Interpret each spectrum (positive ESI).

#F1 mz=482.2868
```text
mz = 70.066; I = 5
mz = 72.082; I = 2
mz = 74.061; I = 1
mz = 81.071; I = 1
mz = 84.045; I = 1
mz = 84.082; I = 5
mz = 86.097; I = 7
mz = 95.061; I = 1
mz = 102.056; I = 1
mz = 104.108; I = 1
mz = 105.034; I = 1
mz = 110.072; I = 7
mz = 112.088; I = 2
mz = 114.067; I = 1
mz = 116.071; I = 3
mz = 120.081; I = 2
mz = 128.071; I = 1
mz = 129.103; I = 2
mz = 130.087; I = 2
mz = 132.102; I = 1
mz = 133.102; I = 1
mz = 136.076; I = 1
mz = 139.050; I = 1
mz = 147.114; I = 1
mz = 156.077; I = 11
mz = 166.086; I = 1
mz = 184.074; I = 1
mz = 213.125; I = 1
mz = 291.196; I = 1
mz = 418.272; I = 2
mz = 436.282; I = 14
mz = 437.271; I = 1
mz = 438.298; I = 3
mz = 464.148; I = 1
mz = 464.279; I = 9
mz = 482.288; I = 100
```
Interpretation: C24H40N3O7+; most likely C24H39N3O7 as [M+H]+. No structure assigned. Likely class: Carboxylic acids and derivatives. Retention time: 10.8 min.
Fragment ions: 482.288: precursor; 464.279: C24H38N3O6+; 438.298: C23H40N3O5+; 436.282: C23H38N3O5+; 418.272: C23H36N3O4+; 213.125: C10H17N2O3+; 166.086: C9H12NO2+; 156.077: C6H10N3O2+; 147.114: C6H15N2O2+; 139.050: C6H7N2O2+; 136.076: C8H10NO+; 133.102: C10H13+; 132.102: C6H14NO2+; 130.087: C6H12NO2+; 129.103: C6H13N2O+; 128.071: C6H10NO2+; 120.081: C8H10N+; 116.071: C5H10NO2+; 114.067: C4H8N3O+; 112.088: C5H10N3+; 110.072: C5H8N3+; 105.034: C7H5O+; 104.108: C5H14NO+; 102.056: C4H8NO2+; 95.061: C5H7N2+; 86.097: C5H12N+; 84.082: C5H10N+; 84.045: C4H6NO+; 81.071: C6H9+; 74.061: C3H8NO+; 72.082: C4H10N+; 70.066: C4H8N+

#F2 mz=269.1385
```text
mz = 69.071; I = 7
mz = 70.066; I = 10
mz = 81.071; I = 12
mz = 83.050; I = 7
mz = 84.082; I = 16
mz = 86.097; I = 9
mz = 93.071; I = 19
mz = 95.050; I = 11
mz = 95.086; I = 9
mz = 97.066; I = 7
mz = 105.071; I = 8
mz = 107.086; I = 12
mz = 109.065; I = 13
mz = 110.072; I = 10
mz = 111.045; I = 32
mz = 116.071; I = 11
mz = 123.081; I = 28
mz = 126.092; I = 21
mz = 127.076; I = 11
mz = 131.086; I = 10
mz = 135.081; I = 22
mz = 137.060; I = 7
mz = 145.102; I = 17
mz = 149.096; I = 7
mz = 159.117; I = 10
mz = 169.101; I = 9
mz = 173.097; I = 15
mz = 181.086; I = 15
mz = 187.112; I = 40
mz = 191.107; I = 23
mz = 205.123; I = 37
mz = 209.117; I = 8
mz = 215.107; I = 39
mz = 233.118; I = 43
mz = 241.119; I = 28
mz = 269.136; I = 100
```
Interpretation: Losses from the precursor: 2 H2O to 233.118, 3 H2O to 215.107, CH2O2 + H2O to 205.123, C6H10O4 to 123.081. Fragments with one fitting formula: 159.117 C12H15+, 145.102 C11H13+, 131.086 C10H11+, 116.071 C5H10NO2+, 111.045 C6H7O2+, 109.065 C7H9O+, 107.086 C8H11+, 105.071 C8H9+, 97.066 C6H9O+, 95.086 C7H11+, 95.050 C6H7O+, 93.071 C7H9+, 86.097 C5H12N+, 84.082 C5H10N+, 83.050 C5H7O+, 81.071 C6H9+, 70.066 C4H8N+, 69.071 C5H9+. Commonly read as 86.097 (leucine or isoleucine immonium), 84.082 (lysine or pipecolate immonium), 70.066 (proline immonium), though other structures fit. Retention time: 10.9 min.

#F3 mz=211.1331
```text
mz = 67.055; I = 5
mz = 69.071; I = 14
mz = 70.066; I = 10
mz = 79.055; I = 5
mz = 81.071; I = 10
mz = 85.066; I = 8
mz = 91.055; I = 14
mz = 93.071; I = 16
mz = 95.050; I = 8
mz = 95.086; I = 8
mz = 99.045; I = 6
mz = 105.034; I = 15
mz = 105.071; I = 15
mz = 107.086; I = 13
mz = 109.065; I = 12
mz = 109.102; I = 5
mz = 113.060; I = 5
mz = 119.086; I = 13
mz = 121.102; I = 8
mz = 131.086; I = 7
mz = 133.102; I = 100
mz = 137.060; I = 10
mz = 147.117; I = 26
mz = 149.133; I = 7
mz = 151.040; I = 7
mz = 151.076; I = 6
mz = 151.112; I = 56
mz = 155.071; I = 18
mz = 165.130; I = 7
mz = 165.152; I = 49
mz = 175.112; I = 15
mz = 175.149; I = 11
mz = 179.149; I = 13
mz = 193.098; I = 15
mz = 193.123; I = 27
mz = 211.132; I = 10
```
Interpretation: Likely Jasmonic acid, CCC=CCC1C(=O)CCC1CC(=O)O (C12H18O3, [M+H]+). Retention time: 10.9 min.
Fragment ions: 211.132: precursor; 193.123: C12H17O2+; 175.112: C12H15O+; 155.071: C8H11O3+ from *CC1C(=O)CCC1CC(=O)O; 151.112: C10H15O+ from *C1CCC(=O)C1CC=CCC; 151.076: C9H11O2+; 149.133: C11H17+; 147.117: C11H15+; 137.060: C8H9O2+; 133.102: C10H13+; 131.086: C10H11+; 121.102: C9H13+; 119.086: C9H11+; 113.060: C6H9O2+; 109.102: C8H13+; 109.065: C7H9O+; 107.086: C8H11+; 105.071: C8H9+; 105.034: C7H5O+; 99.045: C5H7O2+; 95.086: C7H11+; 95.050: C6H7O+; 93.071: C7H9+; 91.055: C7H7+; 85.066: C5H9O+; 81.071: C6H9+; 79.055: C6H7+; 69.071: C5H9+ from *CC=CCC; 67.055: C5H7+
Ranked candidates for C12H18O3 [M+H]+: Jasmonic acid, CCC=CCC1C(=O)CCC1CC(=O)O, p=0.80; not listed, p=0.20

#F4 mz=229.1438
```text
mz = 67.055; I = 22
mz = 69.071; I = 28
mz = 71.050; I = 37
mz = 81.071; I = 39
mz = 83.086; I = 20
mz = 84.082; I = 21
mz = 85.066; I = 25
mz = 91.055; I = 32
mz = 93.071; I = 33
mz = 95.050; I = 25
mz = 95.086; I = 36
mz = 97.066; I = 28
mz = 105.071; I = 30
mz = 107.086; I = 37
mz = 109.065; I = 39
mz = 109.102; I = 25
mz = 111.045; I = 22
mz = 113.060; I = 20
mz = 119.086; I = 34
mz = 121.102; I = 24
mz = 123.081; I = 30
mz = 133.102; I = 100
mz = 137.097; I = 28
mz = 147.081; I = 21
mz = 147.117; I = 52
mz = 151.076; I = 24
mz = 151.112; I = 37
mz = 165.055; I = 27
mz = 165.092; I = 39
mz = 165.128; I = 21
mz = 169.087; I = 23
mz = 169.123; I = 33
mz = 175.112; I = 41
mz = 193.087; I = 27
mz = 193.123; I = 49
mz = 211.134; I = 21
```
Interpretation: Losses from the precursor: 2 H2O to 193.123, 3 H2O to 175.112, C2H4O2 to 169.123, CH2O2 + H2O to 165.128. Fragments with one fitting formula: 121.102 C9H13+, 113.060 C6H9O2+, 111.045 C6H7O2+, 109.102 C8H13+, 109.065 C7H9O+, 107.086 C8H11+, 97.066 C6H9O+, 95.086 C7H11+, 95.050 C6H7O+, 93.071 C7H9+, 85.066 C5H9O+, 84.082 C5H10N+, 83.086 C6H11+, 81.071 C6H9+, 71.050 C4H7O+, 69.071 C5H9+, 67.055 C5H7+. Commonly read as 84.082 (lysine or pipecolate immonium), though other structures fit. Retention time: 10.9 min.

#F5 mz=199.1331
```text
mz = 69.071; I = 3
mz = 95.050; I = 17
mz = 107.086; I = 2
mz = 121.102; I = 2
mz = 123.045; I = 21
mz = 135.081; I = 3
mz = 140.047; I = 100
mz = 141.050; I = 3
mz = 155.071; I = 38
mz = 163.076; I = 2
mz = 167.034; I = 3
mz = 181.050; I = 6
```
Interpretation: Ion formula probably C11H19O3+. This scan alone may not settle the call. Retention time: 10.9 min.

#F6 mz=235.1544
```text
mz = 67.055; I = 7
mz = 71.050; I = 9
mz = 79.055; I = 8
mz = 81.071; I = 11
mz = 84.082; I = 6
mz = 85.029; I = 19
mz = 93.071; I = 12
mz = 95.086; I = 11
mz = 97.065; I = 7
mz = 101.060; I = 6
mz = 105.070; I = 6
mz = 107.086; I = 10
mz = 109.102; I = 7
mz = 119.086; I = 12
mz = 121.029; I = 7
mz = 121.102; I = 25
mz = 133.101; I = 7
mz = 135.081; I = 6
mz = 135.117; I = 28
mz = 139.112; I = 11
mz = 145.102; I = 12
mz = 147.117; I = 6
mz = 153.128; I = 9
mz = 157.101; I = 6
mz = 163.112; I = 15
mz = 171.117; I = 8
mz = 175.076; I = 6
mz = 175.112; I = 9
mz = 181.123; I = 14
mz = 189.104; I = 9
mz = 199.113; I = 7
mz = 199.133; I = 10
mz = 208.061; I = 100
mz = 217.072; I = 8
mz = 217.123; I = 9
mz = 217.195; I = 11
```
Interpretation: C11H23O5+; most likely C11H22O5 as [M+H]+. No structure assigned. Retention time: 10.9 min.
Fragment ions: 199.133: C11H19O3+; 181.123: C11H17O2+; 163.112: C11H15O+; 153.128: C10H17O+; 145.102: C11H13+; 139.112: C9H15O+; 135.117: C10H15+; 135.081: C9H11O+; 133.101: C10H13+; 121.102: C9H13+; 119.086: C9H11+; 109.102: C8H13+; 107.086: C8H11+; 105.070: C8H9+; 101.060: C5H9O2+; 97.065: C6H9O+; 95.086: C7H11+; 93.071: C7H9+; 85.029: C4H5O2+; 81.071: C6H9+; 79.055: C6H7+; 71.050: C4H7O+; 67.055: C5H7+
Ranked candidates for C11H22O5 [M+H]+: 9,10,11-trihydroxyundecanoic acid, O=C(O)CCCCCCCC(O)C(O)CO, p=0.19; O=C(O)CC(O)CCCCCCC(O)CO (in silico), p=0.05; not listed, p=0.76

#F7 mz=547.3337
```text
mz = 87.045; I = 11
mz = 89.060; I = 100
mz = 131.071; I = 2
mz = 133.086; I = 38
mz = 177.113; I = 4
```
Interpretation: Likely dodecaethylene glycol, OCCOCCOCCOCCOCCOCCOCCOCCOCCOCCOCCOCCO (C24H50O13, [M+H]+). Likely class: Organooxygen compounds. Retention time: 10.9 min.
Fragment ions: 133.086: C6H13O3+ from *CCOCCOCCO; 89.060: C4H9O2+ from *CCOCCO; 87.045: C4H7O2+
Ranked candidates for C24H50O13 [M+H]+: dodecaethylene glycol, OCCOCCOCCOCCOCCOCCOCCOCCOCCOCCOCCOCCO, p=0.84; not listed, p=0.16

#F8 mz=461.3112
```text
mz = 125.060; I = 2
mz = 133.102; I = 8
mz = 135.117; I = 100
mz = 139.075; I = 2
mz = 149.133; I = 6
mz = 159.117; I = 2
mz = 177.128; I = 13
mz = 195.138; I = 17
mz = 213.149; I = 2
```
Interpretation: Ion formula probably C24H45O8+. Retention time: 11.0 min.
Fragment ions: 195.138: C12H19O2+; 177.128: C12H17O+; 149.133: C11H17+; 135.117: C10H15+; 133.102: C10H13+

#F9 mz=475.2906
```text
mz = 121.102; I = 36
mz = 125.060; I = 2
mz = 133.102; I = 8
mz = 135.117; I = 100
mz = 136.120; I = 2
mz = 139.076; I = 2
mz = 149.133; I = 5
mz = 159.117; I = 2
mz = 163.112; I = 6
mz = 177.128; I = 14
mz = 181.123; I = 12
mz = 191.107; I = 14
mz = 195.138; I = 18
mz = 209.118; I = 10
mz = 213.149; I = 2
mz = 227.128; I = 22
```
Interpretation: Ion formula probably C24H43O9+. This ion alone may not settle the call. Retention time: 11.0 min.
Fragment ions: 227.128: C12H19O4+; 209.118: C12H17O3+; 195.138: C12H19O2+; 191.107: C12H15O2+; 181.123: C11H17O2+; 177.128: C12H17O+; 163.112: C11H15O+; 149.133: C11H17+; 135.117: C10H15+; 133.102: C10H13+; 121.102: C9H13+

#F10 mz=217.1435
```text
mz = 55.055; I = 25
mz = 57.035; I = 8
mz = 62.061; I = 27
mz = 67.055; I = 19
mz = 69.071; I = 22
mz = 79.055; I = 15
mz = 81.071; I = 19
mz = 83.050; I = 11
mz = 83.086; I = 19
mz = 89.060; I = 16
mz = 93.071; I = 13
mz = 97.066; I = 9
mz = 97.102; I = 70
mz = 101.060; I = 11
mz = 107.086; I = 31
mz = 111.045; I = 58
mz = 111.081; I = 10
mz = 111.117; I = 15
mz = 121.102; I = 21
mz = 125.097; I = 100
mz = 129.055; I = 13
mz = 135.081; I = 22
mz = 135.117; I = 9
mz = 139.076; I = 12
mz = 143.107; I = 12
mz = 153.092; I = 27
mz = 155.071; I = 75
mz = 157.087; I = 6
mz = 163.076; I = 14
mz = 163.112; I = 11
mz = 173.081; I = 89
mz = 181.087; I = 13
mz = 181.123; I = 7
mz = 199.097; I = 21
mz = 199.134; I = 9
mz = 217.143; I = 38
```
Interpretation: Tentatively 10-Methoxy-10-oxodecanoic acid, COC(=O)CCCCCCCCC(=O)O or a related isomer (C11H20O4, [M+H]+). Retention time: 11.0 min.
Fragment ions: 217.143: precursor; 199.134: C11H19O3+; 181.123: C11H17O2+; 173.081: C8H13O4+; 163.112: C11H15O+; 157.087: C8H13O3+; 155.071: C8H11O3+; 153.092: C9H13O2+; 143.107: C8H15O2+; 139.076: C8H11O2+; 135.117: C10H15+; 135.081: C9H11O+; 129.055: C6H9O3+; 125.097: C8H13O+; 121.102: C9H13+; 111.117: C8H15+; 111.081: C7H11O+; 111.045: C6H7O2+; 107.086: C8H11+; 101.060: C5H9O2+; 97.102: C7H13+; 97.066: C6H9O+; 93.071: C7H9+; 89.060: C4H9O2+; 83.086: C6H11+; 83.050: C5H7O+; 81.071: C6H9+; 79.055: C6H7+; 69.071: C5H9+; 67.055: C5H7+; 57.035: C3H5O+; 55.055: C4H7+

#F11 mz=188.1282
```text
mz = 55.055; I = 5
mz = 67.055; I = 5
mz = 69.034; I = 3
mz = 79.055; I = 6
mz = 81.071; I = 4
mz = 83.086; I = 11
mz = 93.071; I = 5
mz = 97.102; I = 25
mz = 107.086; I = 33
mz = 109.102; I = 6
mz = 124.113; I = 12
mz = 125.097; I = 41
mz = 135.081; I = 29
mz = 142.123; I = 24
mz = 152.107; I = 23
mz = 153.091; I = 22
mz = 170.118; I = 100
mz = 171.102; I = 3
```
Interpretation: [M+H]+ of C9H17NO3; best candidate, uncertain: 9-amino-9-oxononanoic acid, NC(=O)CCCCCCCC(=O)O. Likely class: Fatty Acyls. Retention time: 11.0 min.
Fragment ions: 170.118: C9H16NO2+; 153.091: C9H13O2+; 152.107: C9H14NO+; 142.123: C8H16NO+; 135.081: C9H11O+; 125.097: C8H13O+; 124.113: C8H14N+; 109.102: C8H13+; 107.086: C8H11+; 97.102: C7H13+; 93.071: C7H9+; 83.086: C6H11+; 79.055: C6H7+; 67.055: C5H7+; 55.055: C4H7+
Ranked candidates for C9H17NO3 [M+H]+: 9-amino-9-oxononanoic acid, NC(=O)CCCCCCCC(=O)O, p=0.53; 8-amino-7-oxononanoic acid, CC(N)C(=O)CCCCCC(=O)O, p=0.07; 8-amino-2-methyl-8-oxooctanoic acid, CC(CCCCCC(N)=O)C(=O)O, p=0.05; not listed, p=0.35

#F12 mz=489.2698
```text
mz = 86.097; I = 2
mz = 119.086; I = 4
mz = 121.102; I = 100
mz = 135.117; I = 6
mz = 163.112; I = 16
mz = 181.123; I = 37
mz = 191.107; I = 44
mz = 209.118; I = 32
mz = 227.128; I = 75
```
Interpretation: Ion formula probably C24H41O10+. Retention time: 11.0 min.
Fragment ions: 227.128: C12H19O4+; 209.118: C12H17O3+; 191.107: C12H15O2+; 181.123: C11H17O2+; 163.112: C11H15O+; 135.117: C10H15+; 121.102: C9H13+

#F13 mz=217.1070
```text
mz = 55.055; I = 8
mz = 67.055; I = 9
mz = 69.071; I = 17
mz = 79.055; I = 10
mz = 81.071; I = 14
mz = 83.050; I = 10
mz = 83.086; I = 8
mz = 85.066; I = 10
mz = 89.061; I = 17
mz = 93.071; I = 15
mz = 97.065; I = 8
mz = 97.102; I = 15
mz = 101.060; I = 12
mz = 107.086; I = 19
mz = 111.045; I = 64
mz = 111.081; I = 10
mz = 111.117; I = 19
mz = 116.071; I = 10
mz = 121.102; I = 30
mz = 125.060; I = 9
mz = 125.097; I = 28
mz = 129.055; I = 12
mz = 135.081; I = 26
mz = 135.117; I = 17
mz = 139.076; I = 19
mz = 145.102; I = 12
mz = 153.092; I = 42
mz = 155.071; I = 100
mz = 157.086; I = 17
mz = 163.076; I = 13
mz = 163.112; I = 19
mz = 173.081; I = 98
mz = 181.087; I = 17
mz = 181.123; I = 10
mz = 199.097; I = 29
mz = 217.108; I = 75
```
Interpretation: Ion formula probably C9H14N4NaO+. Retention time: 11.0 min.
Fragment ions: 217.108: precursor; 199.097: C9H12N4Na+; 173.081: C7H10N4Na+; 163.112: C9H13N3+•; 163.076: C8H9N3O+•; 153.092: C7H11N3O+•; 129.055: C7H8NNa+•; 111.081: C7H11O+; 97.102: C7H13+; 97.065: C6H9O+; 93.071: C7H9+; 85.066: C5H9O+; 83.086: C6H11+; 83.050: C5H7O+; 81.071: C6H9+; 79.055: C6H7+; 69.071: C5H9+; 67.055: C5H7+; 55.055: C4H7+

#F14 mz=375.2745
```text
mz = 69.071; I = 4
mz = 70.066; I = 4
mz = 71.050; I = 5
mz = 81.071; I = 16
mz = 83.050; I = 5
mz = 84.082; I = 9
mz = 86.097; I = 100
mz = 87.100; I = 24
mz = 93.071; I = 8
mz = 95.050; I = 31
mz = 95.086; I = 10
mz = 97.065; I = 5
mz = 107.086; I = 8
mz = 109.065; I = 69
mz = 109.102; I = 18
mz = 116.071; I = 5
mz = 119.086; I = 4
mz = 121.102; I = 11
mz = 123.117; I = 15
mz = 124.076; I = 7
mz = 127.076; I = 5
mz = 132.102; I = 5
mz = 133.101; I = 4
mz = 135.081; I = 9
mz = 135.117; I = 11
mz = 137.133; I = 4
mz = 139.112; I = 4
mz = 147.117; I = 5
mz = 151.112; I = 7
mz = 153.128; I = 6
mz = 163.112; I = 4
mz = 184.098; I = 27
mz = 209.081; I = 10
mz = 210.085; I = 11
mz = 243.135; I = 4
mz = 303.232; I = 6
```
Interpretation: Fragments with one fitting formula: 135.117 C10H15+, 123.117 C9H15+, 121.102 C9H13+, 109.102 C8H13+, 109.065 C7H9O+, 107.086 C8H11+, 95.086 C7H11+, 95.050 C6H7O+, 93.071 C7H9+, 86.097 C5H12N+, 84.082 C5H10N+, 83.050 C5H7O+, 81.071 C6H9+. Commonly read as 86.097 (leucine or isoleucine immonium), though other structures fit. Retention time: 11.0 min.

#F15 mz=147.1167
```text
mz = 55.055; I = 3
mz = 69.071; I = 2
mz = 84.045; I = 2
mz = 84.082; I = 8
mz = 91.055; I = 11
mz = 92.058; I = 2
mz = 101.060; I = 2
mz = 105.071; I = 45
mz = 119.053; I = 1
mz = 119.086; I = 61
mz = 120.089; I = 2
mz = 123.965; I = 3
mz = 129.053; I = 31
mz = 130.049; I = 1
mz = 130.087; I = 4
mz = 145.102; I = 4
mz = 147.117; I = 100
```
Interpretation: Losses from the precursor: C2H4 to 119.086, C3H6 to 105.071, C4H8 to 91.055. Fragments with one fitting formula: 145.102 C11H13+, 119.086 C9H11+, 105.071 C8H9+, 91.055 C7H7+, 55.055 C4H7+. Commonly read as 91.055 (benzyl or tropylium), though other structures fit. Retention time: 11.1 min.

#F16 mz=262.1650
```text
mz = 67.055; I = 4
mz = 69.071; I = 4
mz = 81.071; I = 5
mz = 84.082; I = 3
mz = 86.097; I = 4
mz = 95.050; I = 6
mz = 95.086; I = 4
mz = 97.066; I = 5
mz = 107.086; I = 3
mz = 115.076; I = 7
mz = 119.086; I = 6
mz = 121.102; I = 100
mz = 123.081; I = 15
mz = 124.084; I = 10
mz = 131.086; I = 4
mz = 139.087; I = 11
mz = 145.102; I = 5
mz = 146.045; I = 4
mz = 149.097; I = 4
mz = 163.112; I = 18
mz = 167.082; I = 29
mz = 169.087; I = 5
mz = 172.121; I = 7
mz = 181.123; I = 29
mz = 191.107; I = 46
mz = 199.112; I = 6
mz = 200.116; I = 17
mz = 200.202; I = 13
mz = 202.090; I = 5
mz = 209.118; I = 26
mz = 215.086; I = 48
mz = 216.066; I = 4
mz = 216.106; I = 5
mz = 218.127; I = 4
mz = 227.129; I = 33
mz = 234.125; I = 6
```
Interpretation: C12H24NO5+; most likely C12H20O5 as [M+NH4]+. No structure assigned. Retention time: 11.1 min.
Fragment ions: 227.129: C12H19O4+; 209.118: C12H17O3+; 191.107: C12H15O2+; 181.123: C11H17O2+; 163.112: C11H15O+; 149.097: C10H13O+; 145.102: C11H13+; 123.081: C8H11O+; 121.102: C9H13+; 119.086: C9H11+; 115.076: C6H11O2+; 97.066: C6H9O+; 95.050: C6H7O+; 81.071: C6H9+; 69.071: C5H9+

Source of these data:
Species: Mus musculus
MS platform: Q-Exactive
Study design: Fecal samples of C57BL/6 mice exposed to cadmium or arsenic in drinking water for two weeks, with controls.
Preparation in this study: Fecal samples; nanoLC (EASY nLC-1000) with C18 pre-column and 15 cm self-packed column, 0.1% formic acid/80% acetonitrile gradient; Q-Exactive, data-dependent Top 10, HCD NCE 30.
This injection: medium: drinking water; material: feces; strain: C57BL/6; method: nanoLC Q-Exactive positive DDA; time: 2 weeks exposure
Study: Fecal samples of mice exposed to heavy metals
